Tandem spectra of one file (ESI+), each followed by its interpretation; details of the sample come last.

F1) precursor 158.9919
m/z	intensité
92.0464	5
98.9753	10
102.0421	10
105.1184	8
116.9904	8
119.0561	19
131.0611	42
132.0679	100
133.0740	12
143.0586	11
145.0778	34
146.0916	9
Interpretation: Likely inorganic or metal-containing ion. This scan alone may not settle the call. Retention time: 0.1 min.

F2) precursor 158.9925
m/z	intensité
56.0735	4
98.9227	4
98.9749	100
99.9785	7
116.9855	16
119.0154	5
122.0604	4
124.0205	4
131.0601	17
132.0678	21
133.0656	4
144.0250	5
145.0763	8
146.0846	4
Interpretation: Likely inorganic or metal-containing ion. This scan alone may not settle the call. Retention time: 0.2 min.

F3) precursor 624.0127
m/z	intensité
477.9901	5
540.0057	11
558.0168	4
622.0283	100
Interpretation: Likely inorganic or metal-containing ion. This scan alone may not settle the call. Retention time: 0.2 min.

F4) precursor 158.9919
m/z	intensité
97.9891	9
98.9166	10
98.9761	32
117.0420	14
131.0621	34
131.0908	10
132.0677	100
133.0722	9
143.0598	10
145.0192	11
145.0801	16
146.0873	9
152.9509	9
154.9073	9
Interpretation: Likely inorganic or metal-containing ion. This scan alone may not settle the call. Retention time: 0.2 min.

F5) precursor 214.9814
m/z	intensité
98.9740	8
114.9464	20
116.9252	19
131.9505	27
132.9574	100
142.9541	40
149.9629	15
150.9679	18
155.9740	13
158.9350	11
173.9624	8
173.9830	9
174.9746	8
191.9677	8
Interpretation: Likely inorganic or metal-containing ion. Retention time: 0.1 min.

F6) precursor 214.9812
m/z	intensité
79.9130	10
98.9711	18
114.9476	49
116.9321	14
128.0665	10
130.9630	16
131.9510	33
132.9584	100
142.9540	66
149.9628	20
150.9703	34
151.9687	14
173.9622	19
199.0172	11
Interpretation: Likely inorganic or metal-containing ion. Retention time: 0.1 min.

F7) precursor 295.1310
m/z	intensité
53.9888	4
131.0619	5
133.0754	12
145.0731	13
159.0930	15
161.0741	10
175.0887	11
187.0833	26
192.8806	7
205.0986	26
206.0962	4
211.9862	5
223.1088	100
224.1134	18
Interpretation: Candidate ion formulas, none certain: C11H23N2O5S+ 0.14. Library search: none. Retention time: 0.5 min.

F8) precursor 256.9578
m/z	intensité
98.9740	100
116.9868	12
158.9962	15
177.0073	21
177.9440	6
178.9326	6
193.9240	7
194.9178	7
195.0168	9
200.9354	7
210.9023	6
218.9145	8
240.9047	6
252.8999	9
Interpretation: Likely inorganic or metal-containing ion. This scan alone may not settle the call. Retention time: 0.2 min.

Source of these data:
Mass spectrometer: impact
Material: sea spray aerosol
Extract: aerosol headspace collection
Method: injection 10 uL
Title: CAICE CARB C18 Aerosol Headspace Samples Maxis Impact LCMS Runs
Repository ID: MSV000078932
